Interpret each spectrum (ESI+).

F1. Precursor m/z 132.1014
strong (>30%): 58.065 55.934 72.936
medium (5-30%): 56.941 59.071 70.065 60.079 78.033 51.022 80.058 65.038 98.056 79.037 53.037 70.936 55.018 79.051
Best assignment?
C6H14NO2+; most likely C6H13NO2 as [M+H]+. No structure assigned. Much of the strong signal is not assigned to this ion. Retention 46 s.

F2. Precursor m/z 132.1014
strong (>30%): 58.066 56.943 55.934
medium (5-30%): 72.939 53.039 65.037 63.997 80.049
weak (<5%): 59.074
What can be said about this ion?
C6H14NO2+; most likely C6H13NO2 as [M+H]+. No structure assigned. Estimated probability 0.72. Retention 47 s.
Assigned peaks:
  m/z 80.049 C5H6N+ (CH8O2 lost)
  m/z 65.037 C5H5+ (CH9NO2 lost)
  m/z 58.066 C3H8N+ (C3H6O2 lost)
  m/z 53.039 C4H5+ (C2H9NO2 lost)

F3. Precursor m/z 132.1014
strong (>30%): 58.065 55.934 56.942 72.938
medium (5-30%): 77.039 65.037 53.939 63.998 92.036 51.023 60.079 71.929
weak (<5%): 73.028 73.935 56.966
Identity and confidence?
C6H14NO2+; most likely C6H13NO2 as [M+H]+. No structure assigned. Much of the strong signal is not assigned to this ion. Retention 48 s.

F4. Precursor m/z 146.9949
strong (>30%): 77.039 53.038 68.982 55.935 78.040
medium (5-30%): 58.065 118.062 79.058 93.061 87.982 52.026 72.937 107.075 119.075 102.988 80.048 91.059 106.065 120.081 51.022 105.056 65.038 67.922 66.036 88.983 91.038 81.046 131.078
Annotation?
Reads as inorganic or metal-containing ion. This scan alone may not settle the call. Estimated probability 0.67. Retention 48 s.

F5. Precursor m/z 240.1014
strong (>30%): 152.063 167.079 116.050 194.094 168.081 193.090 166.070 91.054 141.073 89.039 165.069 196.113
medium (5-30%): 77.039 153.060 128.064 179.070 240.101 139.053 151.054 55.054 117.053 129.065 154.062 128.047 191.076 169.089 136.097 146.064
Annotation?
Ion formula probably C15H14NO2+. This scan alone may not settle the call. Estimated probability 0.80. Retention 48 s.
Assigned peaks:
  m/z 240.101 precursor
  m/z 196.113 C14H14N+ (CO2 lost)
  m/z 168.081 C12H10N+ (C3H4O2 lost)
  m/z 165.069 C13H9+ (C2H5NO2 lost)
  m/z 151.054 C12H7+ (C3H7NO2 lost)
  m/z 139.053 C11H7+
  m/z 116.050 C8H6N+
  m/z 91.054 C7H7+
  m/z 89.039 C7H5+
  m/z 77.039 C6H5+
  m/z 55.054 C4H7+

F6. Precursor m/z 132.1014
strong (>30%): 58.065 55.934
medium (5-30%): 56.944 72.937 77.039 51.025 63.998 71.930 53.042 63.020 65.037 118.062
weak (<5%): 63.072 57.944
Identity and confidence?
C6H14NO2+; most likely C6H13NO2 as [M+H]+. No structure assigned. Likely class: Carboxylic acids and derivatives. Estimated probability 0.70. Retention 49 s.
Assigned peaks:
  m/z 65.037 C5H5+ (CH9NO2 lost)
  m/z 58.065 C3H8N+ (C3H6O2 lost)

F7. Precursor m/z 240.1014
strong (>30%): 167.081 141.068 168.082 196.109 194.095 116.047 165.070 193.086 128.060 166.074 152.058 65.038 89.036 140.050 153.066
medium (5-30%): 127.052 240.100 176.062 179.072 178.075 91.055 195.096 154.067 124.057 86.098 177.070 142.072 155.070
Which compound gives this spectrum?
Ion formula C15H14NO2+; adduct and structure open. Much of the strong signal is not assigned to this ion. Retention 50 s.

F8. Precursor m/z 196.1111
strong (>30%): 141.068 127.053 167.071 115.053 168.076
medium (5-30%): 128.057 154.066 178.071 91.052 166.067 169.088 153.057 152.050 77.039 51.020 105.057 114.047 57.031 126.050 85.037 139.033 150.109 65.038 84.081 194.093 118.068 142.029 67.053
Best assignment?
C14H14N+; most likely C14H13N as [M+H]+. No structure assigned. Estimated probability 0.82. Retention 50 s.
Assigned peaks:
  m/z 154.066 C11H8N+ (C3H6 lost)
  m/z 152.050 C11H6N+ (C3H8 lost)
  m/z 141.068 C11H9+ (C3H5N lost)
  m/z 127.053 C10H7+ (C4H7N lost)
  m/z 115.053 C9H7+ (C5H7N lost)
  m/z 77.039 C6H5+
  m/z 67.053 C5H7+
  m/z 65.038 C5H5+

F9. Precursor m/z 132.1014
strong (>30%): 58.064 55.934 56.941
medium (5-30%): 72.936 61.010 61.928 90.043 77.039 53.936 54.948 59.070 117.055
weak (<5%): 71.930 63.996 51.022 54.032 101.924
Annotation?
C6H14NO2+; most likely C6H13NO2 as [M+H]+. No structure assigned. Much of the strong signal is not assigned to this ion. Retention 50 s.

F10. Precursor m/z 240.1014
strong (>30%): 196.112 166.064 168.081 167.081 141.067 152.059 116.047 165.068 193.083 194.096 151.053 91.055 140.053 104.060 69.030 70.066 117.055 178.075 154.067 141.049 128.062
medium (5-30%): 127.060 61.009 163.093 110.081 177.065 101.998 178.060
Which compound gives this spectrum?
Ion formula probably C15H14NO2+. Much of the strong signal is not assigned to this ion. Retention 51 s.

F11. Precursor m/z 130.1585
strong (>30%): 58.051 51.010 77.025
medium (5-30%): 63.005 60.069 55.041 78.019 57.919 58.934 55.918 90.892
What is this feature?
Ion formula probably C8H20N+. Much of the strong signal is not assigned to this ion. Retention 53 s.

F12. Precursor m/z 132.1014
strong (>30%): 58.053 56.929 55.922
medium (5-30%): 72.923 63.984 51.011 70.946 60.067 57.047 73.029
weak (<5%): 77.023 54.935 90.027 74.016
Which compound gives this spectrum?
Ion formula C6H14NO2+; adduct and structure open. Much of the strong signal is not assigned to this ion. Retention 57 s.

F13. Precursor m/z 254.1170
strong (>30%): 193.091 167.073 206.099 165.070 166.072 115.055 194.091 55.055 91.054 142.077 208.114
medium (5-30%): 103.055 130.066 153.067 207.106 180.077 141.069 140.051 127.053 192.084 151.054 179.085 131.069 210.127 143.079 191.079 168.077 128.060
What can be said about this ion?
Ion formula probably C16H16NO2+. This scan alone may not settle the call. Retention 58 s.

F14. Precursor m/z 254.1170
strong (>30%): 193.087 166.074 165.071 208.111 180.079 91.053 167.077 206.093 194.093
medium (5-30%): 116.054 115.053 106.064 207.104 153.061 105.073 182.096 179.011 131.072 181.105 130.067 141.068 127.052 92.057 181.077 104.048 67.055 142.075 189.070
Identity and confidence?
Ion formula C16H16NO2+; adduct and structure open. This scan alone may not settle the call. Much of the strong signal is not assigned to this ion. Retention 60 s.

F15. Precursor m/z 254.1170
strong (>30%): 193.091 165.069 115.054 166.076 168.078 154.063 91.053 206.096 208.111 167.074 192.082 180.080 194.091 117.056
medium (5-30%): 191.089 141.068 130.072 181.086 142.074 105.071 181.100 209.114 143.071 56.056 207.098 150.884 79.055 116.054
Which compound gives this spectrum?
C16H16NO2+; most likely C16H15NO2 as [M+H]+. No structure assigned. Much of the strong signal is not assigned to this ion. Retention 60 s.

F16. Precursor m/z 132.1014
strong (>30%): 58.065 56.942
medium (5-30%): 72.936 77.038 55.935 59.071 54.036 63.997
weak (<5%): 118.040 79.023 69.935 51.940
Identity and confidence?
C6H14NO2+; most likely C6H13NO2 as [M+H]+. No structure assigned. This scan alone may not settle the call. Estimated probability 0.82. Retention 62 s.
Assigned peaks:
  m/z 58.065 C3H8N+ (C3H6O2 lost)

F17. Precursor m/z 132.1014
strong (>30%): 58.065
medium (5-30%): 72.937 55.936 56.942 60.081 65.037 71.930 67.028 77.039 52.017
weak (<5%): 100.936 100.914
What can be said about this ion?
C6H14NO2+; most likely C6H13NO2 as [M+H]+. No structure assigned. Likely class: Carboxylic acids and derivatives. Estimated probability 0.70. Retention 62 s.
Assigned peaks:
  m/z 65.037 C5H5+ (CH9NO2 lost)
  m/z 60.081 C3H10N+ (C3H4O2 lost)
  m/z 58.065 C3H8N+ (C3H6O2 lost)

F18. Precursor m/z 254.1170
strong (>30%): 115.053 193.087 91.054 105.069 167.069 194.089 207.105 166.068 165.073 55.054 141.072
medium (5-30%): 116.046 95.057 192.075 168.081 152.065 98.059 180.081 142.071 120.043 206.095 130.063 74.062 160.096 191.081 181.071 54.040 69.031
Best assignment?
C16H16NO2+; most likely C16H15NO2 as [M+H]+. No structure assigned. Much of the strong signal is not assigned to this ion. Retention 64 s.

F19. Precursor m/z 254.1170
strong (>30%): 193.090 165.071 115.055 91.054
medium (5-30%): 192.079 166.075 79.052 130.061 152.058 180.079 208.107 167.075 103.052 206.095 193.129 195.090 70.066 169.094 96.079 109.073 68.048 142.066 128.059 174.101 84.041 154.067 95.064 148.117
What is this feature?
C16H16NO2+; most likely C16H15NO2 as [M+H]+. No structure assigned. Estimated probability 0.85. Retention 65 s.
Ranked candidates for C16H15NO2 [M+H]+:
  tesimide, O=C1NC(=O)C2=C(CCCC2)C1=Cc1ccccc1, p=0.23
  other, p=0.77
Assigned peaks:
  m/z 206.095 C15H12N+ (CH4O2 lost)
  m/z 192.079 C14H10N+ (C2H6O2 lost)
  m/z 180.079 C13H10N+ (C3H6O2 lost)
  m/z 165.071 C13H9+ (C3H7NO2 lost)
  m/z 142.066 C10H8N+
  m/z 115.055 C9H7+
  m/z 96.079 C6H10N+
  m/z 91.054 C7H7+
  m/z 70.066 C4H8N+
  m/z 68.048 C4H6N+

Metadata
Organism listed for the study: Marine sponges, algae and tunicates
Study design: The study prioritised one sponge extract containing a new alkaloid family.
Run details: material: marine sponge n-BuOH extract; method: UPLC-QTOF MS/MS, Agilent 6545; extract: n-BuOH partition of EtOH extract
Dataset: Marine Specimens Lab
